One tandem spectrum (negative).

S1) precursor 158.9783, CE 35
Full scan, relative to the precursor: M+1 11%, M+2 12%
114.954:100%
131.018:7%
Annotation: Reads as inorganic or metal-containing ion. A better scan would help confirm this. Confidence 0.77. Retention 286 s.

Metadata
Listed for the study as a whole: Jatropha curcas, blank sample
MS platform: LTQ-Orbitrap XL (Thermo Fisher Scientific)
This injection: tissue: fruit; isolate: KDRI2022_SE15_JC0002; dev stage: stage 2
Title: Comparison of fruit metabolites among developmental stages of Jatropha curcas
